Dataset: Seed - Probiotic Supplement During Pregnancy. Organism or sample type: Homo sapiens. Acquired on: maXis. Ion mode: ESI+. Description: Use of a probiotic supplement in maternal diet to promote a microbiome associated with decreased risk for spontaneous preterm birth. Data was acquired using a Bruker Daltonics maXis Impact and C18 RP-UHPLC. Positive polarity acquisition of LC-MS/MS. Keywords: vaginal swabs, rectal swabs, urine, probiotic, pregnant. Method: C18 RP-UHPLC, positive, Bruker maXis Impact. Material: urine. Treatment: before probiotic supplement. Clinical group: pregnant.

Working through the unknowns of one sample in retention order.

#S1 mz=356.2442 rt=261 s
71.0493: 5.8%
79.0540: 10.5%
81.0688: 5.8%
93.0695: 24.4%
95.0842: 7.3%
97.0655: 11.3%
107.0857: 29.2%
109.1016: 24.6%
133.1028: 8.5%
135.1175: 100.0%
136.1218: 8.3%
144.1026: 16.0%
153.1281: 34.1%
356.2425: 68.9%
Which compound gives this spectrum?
Likely formula C19H33NO5 ([M+H]+, ion C19H34NO5+). Estimated probability 0.71.
Peak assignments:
- 356.2425 C19H34NO5+ precursor
- 153.1281 C10H17O+
- 144.1026 C7H14NO2+
- 135.1175 C10H15+
- 109.1016 C8H13+
- 107.0857 C8H11+
- 97.0655 C6H9O+
- 93.0695 C7H9+
- 79.0540 C6H7+
- 71.0493 C4H7O+

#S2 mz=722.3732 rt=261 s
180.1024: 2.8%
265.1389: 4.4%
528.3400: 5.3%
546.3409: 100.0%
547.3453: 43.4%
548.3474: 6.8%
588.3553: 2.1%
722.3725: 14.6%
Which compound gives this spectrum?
Likely formula C35H57NO13 ([M+Na]+, ion C35H57NNaO13+). Another ion of the same compound would help confirm this. Estimated probability 0.84.
Peak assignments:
- 722.3725 C35H57NNaO13+ precursor
- 546.3409 C29H49NNaO7+
- 528.3400 C24H50NO11+

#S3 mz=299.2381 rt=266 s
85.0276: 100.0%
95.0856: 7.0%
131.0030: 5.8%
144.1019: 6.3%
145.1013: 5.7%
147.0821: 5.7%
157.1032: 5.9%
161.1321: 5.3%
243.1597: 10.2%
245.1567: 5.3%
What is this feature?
The ion is C21H31O+. A better scan would help confirm this. Much of the strong signal is not assigned to this ion.

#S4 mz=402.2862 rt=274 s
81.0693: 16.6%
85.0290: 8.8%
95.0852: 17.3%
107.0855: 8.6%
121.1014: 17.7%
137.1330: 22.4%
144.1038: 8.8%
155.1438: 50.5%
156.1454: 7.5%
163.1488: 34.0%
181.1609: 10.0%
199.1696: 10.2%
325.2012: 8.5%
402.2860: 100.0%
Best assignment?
Likely formula C21H39NO6 ([M+H]+, ion C21H40NO6+). Estimated probability 0.89.
Peak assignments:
- 402.2860 C21H40NO6+ precursor
- 325.2012 C18H29O5+ (C3H11NO lost)
- 199.1696 C12H23O2+
- 163.1488 C12H19+
- 155.1438 C10H19O+
- 137.1330 C10H17+
- 121.1014 C9H13+
- 107.0855 C8H11+
- 95.0852 C7H11+
- 85.0290 C4H5O2+
- 81.0693 C6H9+

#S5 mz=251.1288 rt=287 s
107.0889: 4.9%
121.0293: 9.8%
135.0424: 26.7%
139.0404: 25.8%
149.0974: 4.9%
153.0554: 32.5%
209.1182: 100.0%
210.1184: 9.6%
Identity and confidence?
Likely formula C14H18O4 ([M+H]+, ion C14H19O4+). Estimated probability 0.79.
Peak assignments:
- 209.1182 C12H17O3+ (C2H2O lost)
- 153.0554 C8H9O3+ (C6H10O lost)
- 149.0974 C10H13O+
- 121.0293 C7H5O2+

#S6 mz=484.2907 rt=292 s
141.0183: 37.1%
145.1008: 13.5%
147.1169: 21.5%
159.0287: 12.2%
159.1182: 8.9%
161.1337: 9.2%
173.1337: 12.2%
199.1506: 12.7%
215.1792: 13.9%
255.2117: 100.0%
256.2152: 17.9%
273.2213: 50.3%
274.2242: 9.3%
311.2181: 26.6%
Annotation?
[M+NH4]+ of C25H38O8; probably Androsterone glucuronide, CC12CCC3C(CCC4CC(OC5OC(C(=O)O)C(O)C(O)C5O)CCC43C)C1CCC2=O or a near isomer. Likely class: Steroids and steroid derivatives. Estimated probability 0.72.
Peak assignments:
- 273.2213 C19H29O+
- 255.2117 C19H27+
- 215.1792 C16H23+
- 173.1337 C13H17+
- 161.1337 C12H17+
- 159.0287 C6H7O5+
- 147.1169 C11H15+
- 145.1008 C11H13+
- 141.0183 C6H5O4+
Structure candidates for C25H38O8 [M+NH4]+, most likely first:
- Androsterone glucuronide, CC12CCC3C(CCC4CC(OC5OC(C(=O)O)C(O)C(O)C5O)CCC43C)C1CCC2=O (0.72)
- 5alpha-dihydrotestosterone 17-O-(beta-glucuronate), CC12CCC(=O)CC1CCC1C2CCC2(C)C(OC3OC(C(=O)O)C(O)C(O)C3O)CCC12 (0.05)
- none of these (0.23)

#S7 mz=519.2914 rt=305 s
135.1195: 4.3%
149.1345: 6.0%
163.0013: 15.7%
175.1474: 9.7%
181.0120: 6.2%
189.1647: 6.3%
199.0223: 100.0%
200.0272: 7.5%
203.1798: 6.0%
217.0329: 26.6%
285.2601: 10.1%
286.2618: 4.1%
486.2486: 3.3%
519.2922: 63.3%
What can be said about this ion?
[M+Na]+ of C27H44O8; probably Pregnanediol glucuronide, CC(O)C1CCC2C3CCC4CC(OC5OC(C(=O)O)C(O)C(O)C5O)CCC4(C)C3CCC12C or a near isomer. Estimated probability 0.72.
Peak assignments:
- 519.2922 C27H44NaO8+ precursor
- 217.0329 C6H10NaO7+
- 203.1798 C15H23+
- 199.0223 C6H8NaO6+
- 189.1647 C14H21+
- 181.0120 C6H6NaO5+
- 163.0013 C6H4NaO4+
Structure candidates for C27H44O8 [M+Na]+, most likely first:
- Pregnanediol glucuronide, CC(O)C1CCC2C3CCC4CC(OC5OC(C(=O)O)C(O)C(O)C5O)CCC4(C)C3CCC12C (0.72)
- none of these (0.28)

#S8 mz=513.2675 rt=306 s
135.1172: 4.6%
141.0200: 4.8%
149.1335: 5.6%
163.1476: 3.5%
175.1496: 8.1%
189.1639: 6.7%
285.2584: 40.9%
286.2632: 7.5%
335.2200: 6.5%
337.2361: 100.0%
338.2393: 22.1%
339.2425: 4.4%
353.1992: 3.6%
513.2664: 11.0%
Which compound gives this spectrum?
Best ion formula, uncertain: C24H42NaO10+. A better scan would help confirm this. Estimated probability 0.68.
Peak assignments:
- 513.2664 C24H42NaO10+ precursor
- 337.2361 C18H34NaO4+
- 335.2200 C18H32NaO4+
- 285.2584 C21H33+
- 189.1639 C14H21+
- 149.1335 C11H17+
- 135.1172 C10H15+
Structure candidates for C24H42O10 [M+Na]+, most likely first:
- 12-O-Glucuronoside-13-hydroxyoctadec-9Z-enoate, CCCCCC(OC1OC(C(=O)O)C(O)C(O)C1O)C(O)CC=CCCCCCCCC(=O)O (0.05)
- 10-Hydroxy-octadec-12Z-enoate-9-glucuronide, CCCCCC=CCC(O)C(CCCCCCCC(=O)O)OC1OC(C(=O)O)C(O)C(O)C1O (0.04)
- 9-Hydroxy-10-O-glucuronoside-12Z-octadecenoate, CCCCCC=CCC(OC1OC(C(=O)O)C(O)C(O)C1O)C(O)CCCCCCCC(=O)O (0.04)
- 12-Hydroxy-13-O-glucuronoside-octadec-9Z-enoate, CCCCCC(O)C(CC=CCCCCCCCC(=O)O)OC1OC(C(=O)O)C(O)C(O)C1O (0.03)
- none of these (0.84)

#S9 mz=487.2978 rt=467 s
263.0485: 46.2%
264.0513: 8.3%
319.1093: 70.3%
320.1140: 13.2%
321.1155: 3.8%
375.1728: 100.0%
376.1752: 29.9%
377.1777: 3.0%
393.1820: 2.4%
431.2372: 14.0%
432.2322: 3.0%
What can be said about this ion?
Tentatively CC(C)(C)c1cc2c(c(C(C)(C)C)c1)OP(=O)(O)Oc1c(cc(C(C)(C)C)cc1C(C)(C)C)C2 (C29H43O4P, [M+H]+). Likely class: Organic phosphoric acids and derivatives. Estimated probability 0.53.
Peak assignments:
- 431.2372 C25H36O4P+ (C4H8 lost)
- 375.1728 C21H28O4P+
- 319.1093 C17H20O4P+
Structure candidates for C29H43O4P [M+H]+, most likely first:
- CC(C)(C)c1cc2c(c(C(C)(C)C)c1)OP(=O)(O)Oc1c(cc(C(C)(C)C)cc1C(C)(C)C)C2 (0.53)
- CC(C)(C)c1ccc2c(C(C)(C)C)c1Cc1c(C(C)(C)C)ccc(c1C(C)(C)C)OP(=O)(O)O2 (0.04)
- COP1(=O)Oc2c(cc(C(C)(C)C)cc2C(C)(C)C)-c2cc(C(C)(C)C)cc(C(C)(C)C)c2O1 (0.04)
- CC(C)(C)c1cc2c(c(C(C)(C)C)c1)Cc1c(cc(C(C)(C)C)cc1C(C)(C)C)OP(=O)(O)O2 (0.04)
- none of these (0.35)

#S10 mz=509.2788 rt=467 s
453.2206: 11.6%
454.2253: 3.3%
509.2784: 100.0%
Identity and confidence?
The ion is C29H43NaO4P+. Another ion of the same compound would help confirm this.

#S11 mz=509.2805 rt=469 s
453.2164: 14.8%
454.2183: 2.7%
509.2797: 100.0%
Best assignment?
Likely formula C29H43O4P ([M+Na]+, ion C29H43NaO4P+). Another ion of the same compound would help confirm this. Estimated probability 0.88.
Peak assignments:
- 509.2797 C29H43NaO4P+ precursor
- 453.2164 C25H35NaO4P+ (C4H8 lost)

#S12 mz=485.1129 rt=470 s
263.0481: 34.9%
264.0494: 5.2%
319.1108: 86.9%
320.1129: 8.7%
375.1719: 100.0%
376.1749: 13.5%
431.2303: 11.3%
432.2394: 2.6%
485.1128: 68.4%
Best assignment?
Best ion formula, uncertain: C23H21F3N2NaO3S+. Another ion of the same compound would help confirm this.

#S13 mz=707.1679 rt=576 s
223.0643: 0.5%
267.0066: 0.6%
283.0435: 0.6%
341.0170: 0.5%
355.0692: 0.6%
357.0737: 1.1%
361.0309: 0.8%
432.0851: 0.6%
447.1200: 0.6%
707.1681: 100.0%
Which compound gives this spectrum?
Likely siloxane background ion. A better scan would help confirm this. Estimated probability 0.93.

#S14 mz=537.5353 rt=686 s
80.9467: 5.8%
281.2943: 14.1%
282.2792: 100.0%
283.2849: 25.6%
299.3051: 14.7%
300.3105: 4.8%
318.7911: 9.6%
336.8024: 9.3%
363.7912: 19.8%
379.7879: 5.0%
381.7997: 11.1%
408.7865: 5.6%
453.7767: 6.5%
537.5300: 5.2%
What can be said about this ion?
Tentatively N-[2-(hexadecanoylamino)ethyl]hexadecanamide, CCCCCCCCCCCCCCCC(=O)NCCNC(=O)CCCCCCCCCCCCCCC or a related isomer (C34H68N2O2, [M+H]+). Estimated probability 0.64.
Peak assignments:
- 299.3051 C18H39N2O+
- 282.2792 C18H36NO+
- 281.2943 C18H37N2+
Structure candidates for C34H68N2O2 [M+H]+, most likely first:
- N-[2-(hexadecanoylamino)ethyl]hexadecanamide, CCCCCCCCCCCCCCCC(=O)NCCNC(=O)CCCCCCCCCCCCCCC (0.64)
- none of these (0.36)

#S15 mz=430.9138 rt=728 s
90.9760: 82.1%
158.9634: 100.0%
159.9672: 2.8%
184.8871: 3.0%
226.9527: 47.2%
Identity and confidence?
Likely inorganic or metal-containing ion. Estimated probability 0.80.
